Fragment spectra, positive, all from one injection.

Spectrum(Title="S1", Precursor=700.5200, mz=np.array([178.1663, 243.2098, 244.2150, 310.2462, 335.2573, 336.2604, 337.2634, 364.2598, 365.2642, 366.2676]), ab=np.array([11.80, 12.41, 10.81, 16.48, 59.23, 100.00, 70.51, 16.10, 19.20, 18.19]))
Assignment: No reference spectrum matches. Formula: undetermined. RT 55.6 min.

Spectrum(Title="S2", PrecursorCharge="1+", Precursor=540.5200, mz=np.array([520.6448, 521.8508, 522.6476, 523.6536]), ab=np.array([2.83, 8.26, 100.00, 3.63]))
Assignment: Likely inorganic or metal-containing ion. Confidence 0.65. RT 56.9 min.

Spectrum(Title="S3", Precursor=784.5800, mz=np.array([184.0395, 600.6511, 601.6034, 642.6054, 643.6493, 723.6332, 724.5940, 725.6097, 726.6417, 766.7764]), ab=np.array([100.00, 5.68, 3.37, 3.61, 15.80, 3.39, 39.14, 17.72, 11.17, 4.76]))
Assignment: Tentative composition C44H83NO8P+. Confidence 0.53. RT 57.6 min.
Peak formulas, by exact mass: 184.0395 = C11H6NO2+

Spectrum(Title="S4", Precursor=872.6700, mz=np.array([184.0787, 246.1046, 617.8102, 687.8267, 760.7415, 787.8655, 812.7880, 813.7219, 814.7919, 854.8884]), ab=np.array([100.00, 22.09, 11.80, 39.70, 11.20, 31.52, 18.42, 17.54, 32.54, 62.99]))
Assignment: Tentative composition C49H95NO9P+. Some main peaks are unassigned, so the spectrum may be mixed. RT 57.7 min.

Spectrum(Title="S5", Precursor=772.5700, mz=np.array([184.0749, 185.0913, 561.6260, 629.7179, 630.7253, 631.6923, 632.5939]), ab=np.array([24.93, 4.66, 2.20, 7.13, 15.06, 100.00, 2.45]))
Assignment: Tentative composition C46H78NO8+. Some main peaks are unassigned, so the spectrum may be mixed. RT 57.9 min.

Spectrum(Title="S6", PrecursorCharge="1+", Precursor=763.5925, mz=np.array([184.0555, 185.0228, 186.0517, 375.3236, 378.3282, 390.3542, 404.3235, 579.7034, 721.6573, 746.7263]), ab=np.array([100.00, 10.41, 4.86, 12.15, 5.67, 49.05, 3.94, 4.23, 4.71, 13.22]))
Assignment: Tentative composition C41H84N2O8P+. Some main peaks are unassigned, so the spectrum may be mixed. RT 58.2 min.

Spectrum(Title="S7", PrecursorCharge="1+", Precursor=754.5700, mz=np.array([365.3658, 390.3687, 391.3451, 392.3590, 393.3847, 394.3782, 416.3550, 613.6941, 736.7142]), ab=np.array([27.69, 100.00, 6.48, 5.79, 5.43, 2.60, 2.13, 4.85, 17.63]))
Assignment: Composition C43H81NO7P+; not identified further. This scan alone may not settle the call. Some main peaks are unassigned, so the spectrum may be mixed. RT 59.3 min.

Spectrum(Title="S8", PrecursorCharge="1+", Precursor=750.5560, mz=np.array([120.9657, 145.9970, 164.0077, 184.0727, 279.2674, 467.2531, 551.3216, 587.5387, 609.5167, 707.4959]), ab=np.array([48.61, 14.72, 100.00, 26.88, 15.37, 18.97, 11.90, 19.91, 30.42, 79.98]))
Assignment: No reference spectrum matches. Formula: undetermined. RT 59.5 min.

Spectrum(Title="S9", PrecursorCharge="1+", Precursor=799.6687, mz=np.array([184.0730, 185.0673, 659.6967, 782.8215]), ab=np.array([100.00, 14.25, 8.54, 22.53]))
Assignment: Tentative composition C46H92N2O6P+. Confidence 0.67. RT 60.2 min.
Peak formulas, by exact mass: 185.0673 = C4H14N2O4P+ | 184.0730 = C5H15NO4P+

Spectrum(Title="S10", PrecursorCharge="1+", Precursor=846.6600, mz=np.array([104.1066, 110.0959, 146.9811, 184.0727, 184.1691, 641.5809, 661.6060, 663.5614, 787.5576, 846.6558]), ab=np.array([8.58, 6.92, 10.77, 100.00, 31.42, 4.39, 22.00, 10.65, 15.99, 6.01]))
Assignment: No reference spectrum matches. Formula: undetermined. Fragments with one fitting formula: 110.0959 C7H12N+, 104.1066 C5H14NO+. RT 60.6 min.

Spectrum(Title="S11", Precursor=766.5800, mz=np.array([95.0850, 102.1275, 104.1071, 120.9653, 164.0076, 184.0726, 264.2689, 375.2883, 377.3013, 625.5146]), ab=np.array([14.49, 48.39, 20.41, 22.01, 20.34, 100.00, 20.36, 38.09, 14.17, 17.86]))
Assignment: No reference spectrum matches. Formula: undetermined. Fragments with one fitting formula: 104.1071 C5H14NO+, 102.1275 C6H16N+, 95.0850 C7H11+. RT 61.0 min.

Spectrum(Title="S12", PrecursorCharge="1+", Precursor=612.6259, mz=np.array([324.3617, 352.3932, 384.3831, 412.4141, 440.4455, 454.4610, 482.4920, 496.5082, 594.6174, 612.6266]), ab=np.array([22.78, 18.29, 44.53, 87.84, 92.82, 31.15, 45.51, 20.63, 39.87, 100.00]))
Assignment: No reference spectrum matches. Formula candidates: C39H82NO3+ (score 0.90, explains 100%). The first would be C39H81NO3 as [M+H]+. Under C39H82NO3+: assigned ions: 594.6174 C39H80NO2+, 496.5082 C32H66NO2+, 482.4920 C31H64NO2+, 454.4610 C29H60NO2+, 440.4455 C28H58NO2+, 412.4141 C26H54NO2+, 384.3831 C24H50NO2+, 352.3932 C24H50N+, 324.3617 C22H46N+. Precursor loses H2O to 594.6174. RT 61.5 min.

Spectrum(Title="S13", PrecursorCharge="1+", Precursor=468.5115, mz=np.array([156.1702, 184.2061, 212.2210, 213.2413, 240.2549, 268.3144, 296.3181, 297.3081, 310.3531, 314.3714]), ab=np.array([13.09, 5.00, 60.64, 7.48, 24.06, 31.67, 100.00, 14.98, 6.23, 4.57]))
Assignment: Tentative composition C31H66NO+. Some main peaks are unassigned, so the spectrum may be mixed. RT 61.6 min.

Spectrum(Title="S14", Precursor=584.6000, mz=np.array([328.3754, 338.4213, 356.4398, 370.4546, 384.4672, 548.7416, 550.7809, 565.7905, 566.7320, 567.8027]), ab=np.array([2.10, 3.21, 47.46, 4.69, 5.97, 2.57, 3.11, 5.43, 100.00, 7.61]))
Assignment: Likely inorganic or metal-containing ion. Confidence 0.65. RT 62.0 min.

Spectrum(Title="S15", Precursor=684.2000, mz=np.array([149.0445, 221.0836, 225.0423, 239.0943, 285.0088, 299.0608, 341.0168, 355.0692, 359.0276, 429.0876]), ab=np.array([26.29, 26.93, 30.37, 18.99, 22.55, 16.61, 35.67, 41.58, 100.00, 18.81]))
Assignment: Likely siloxane background ion. Confidence 0.95. RT 62.8 min.

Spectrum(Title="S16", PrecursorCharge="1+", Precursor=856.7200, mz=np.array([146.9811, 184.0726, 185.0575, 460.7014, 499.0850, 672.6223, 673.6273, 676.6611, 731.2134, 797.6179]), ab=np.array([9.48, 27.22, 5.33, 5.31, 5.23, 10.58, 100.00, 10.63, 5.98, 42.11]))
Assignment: Tentative composition C49H99N3O6P+. This ion alone may not settle the call. Confidence 0.58. RT 63.0 min.
Peak formulas, by exact mass: 185.0575 = C5H14O5P+ | 184.0726 = C5H15NO4P+

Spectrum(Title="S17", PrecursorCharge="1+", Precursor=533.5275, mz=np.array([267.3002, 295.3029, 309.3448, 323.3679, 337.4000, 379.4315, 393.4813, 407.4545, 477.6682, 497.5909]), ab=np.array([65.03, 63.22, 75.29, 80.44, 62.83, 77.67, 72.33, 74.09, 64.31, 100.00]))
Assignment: Tentative composition C36H69O2+. RT 63.0 min.

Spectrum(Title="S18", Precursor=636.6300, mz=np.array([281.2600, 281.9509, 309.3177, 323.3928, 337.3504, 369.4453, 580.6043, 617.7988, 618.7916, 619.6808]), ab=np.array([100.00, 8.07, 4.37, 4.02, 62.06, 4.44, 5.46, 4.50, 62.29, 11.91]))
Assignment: Composition C41H82NO3+; not identified further. This scan alone may not settle the call. RT 63.1 min.

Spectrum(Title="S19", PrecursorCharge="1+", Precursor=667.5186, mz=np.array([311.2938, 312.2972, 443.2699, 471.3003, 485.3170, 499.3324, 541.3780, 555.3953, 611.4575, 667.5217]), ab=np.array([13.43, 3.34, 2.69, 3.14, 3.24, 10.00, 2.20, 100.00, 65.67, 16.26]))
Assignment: Tentative composition C43H72O3P+. Confidence 0.51. RT 63.1 min.
Peak formulas, by exact mass: 667.5217 = C43H72O3P+ (precursor) | 611.4575 = C39H64O3P+ (C4H8 lost) | 555.3953 = C35H56O3P+ | 499.3324 = C31H48O3P+

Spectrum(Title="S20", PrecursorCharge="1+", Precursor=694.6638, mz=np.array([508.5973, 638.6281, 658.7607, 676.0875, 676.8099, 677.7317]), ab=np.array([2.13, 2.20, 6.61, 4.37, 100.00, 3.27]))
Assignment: Likely inorganic or metal-containing ion. Confidence 0.65. RT 63.1 min.

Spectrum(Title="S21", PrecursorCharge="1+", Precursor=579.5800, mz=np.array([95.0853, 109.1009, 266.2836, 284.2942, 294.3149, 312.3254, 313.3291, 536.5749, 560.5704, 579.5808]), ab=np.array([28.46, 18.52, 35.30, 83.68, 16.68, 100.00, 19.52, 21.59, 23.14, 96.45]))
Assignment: Ion C37H75N2O2+, likely [M+H]+ of C37H74N2O2; structure open. Confidence 0.81. RT 63.1 min.
Peak formulas, by exact mass: 579.5808 = C37H75N2O2+ (precursor) | 536.5749 = C36H74NO+ (HNCO lost) | 312.3254 = C20H42NO+ | 294.3149 = C20H40N+ | 284.2942 = C18H38NO+ | 266.2836 = C18H36N+ | 109.1009 = C8H13+ | 95.0853 = C7H11+
Candidates for C37H74N2O2 [M+H]+, with the chance of each: 0.38 N-[(octadecanoylamino)methyl]octadecanamide, CCCCCCCCCCCCCCCCCC(=O)NCNC(=O)CCCCCCCCCCCCCCCCC | 0.62 not listed

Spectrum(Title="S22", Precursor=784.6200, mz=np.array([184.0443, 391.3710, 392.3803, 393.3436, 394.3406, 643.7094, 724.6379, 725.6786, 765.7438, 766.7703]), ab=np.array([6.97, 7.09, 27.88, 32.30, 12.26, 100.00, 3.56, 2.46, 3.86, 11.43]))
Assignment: Tentative composition C45H87NO7P+. Some main peaks are unassigned, so the spectrum may be mixed. RT 63.2 min.

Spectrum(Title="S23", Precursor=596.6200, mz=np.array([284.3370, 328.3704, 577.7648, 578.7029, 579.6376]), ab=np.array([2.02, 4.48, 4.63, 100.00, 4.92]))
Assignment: Likely inorganic or metal-containing ion. Confidence 0.65. RT 63.3 min.

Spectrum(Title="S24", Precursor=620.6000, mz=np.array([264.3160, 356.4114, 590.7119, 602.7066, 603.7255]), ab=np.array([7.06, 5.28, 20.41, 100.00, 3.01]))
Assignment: Likely inorganic or metal-containing ion. Confidence 0.65. RT 63.5 min.

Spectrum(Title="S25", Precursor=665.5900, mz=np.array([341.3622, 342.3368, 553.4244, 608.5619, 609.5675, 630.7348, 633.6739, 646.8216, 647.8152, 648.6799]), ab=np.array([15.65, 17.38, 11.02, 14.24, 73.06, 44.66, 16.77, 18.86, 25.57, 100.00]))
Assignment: Likely inorganic or metal-containing ion. Confidence 0.65. RT 63.5 min.

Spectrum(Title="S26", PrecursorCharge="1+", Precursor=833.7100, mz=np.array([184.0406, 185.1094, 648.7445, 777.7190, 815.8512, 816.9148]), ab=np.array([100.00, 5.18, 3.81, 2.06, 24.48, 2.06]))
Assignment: Tentative composition C47H98N2O7P+. This scan alone may not settle the call. RT 63.7 min.

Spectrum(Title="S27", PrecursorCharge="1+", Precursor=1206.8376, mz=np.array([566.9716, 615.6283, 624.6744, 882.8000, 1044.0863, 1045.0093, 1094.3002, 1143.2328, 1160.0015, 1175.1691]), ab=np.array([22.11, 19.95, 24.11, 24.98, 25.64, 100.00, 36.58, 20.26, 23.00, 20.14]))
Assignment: Tentative composition C61H112N11O13+. RT 63.7 min.

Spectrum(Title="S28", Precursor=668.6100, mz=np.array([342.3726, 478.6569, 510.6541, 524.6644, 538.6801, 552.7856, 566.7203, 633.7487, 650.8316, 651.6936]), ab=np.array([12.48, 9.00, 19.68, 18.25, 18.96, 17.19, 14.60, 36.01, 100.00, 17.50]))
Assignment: Likely inorganic or metal-containing ion. Confidence 0.65. RT 64.6 min.

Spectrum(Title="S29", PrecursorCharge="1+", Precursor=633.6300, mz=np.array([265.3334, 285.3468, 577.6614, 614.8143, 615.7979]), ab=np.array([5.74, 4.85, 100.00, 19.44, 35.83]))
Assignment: Likely inorganic or metal-containing ion. Confidence 0.65. RT 65.2 min.

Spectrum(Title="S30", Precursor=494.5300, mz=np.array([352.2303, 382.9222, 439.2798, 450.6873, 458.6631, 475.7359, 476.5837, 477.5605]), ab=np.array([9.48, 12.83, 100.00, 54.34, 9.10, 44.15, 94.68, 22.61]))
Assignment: Likely inorganic or metal-containing ion. Confidence 0.65. RT 65.4 min.

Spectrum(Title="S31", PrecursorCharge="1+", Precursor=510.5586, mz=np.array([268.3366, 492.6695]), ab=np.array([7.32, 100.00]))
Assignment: Composition C34H72NO+; not identified further. This scan alone may not settle the call. RT 66.0 min.

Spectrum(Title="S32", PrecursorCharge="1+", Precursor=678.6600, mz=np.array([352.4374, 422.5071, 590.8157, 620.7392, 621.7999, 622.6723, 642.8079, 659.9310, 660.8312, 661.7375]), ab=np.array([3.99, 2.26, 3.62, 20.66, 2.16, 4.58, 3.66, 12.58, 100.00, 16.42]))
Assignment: Likely inorganic or metal-containing ion. Confidence 0.65. RT 66.1 min.

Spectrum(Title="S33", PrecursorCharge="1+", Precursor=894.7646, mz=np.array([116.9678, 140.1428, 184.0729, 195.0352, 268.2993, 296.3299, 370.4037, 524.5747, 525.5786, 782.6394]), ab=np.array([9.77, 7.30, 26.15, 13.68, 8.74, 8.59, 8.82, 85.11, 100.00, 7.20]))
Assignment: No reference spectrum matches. Formula: undetermined. Fragments with one fitting formula: 140.1428 C9H18N+. RT 66.4 min.

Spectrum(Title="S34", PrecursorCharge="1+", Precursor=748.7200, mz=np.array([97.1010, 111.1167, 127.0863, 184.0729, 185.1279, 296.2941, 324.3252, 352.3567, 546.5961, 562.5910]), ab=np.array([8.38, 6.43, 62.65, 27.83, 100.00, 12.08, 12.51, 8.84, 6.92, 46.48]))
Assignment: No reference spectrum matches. Formula: undetermined. Fragments with one fitting formula: 111.1167 C8H15+, 97.1010 C7H13+. RT 66.5 min.

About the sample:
Species: Homo sapiens
MS platform: LTQ Orbitrap Velos
Sample metadata: material: primary human airway epithelial cells; treatment: mock infection; time: 0 h; method: lipidomics LC-MS/MS positive mode, HSS T3 column, LTQ Orbitrap Velos
Dataset: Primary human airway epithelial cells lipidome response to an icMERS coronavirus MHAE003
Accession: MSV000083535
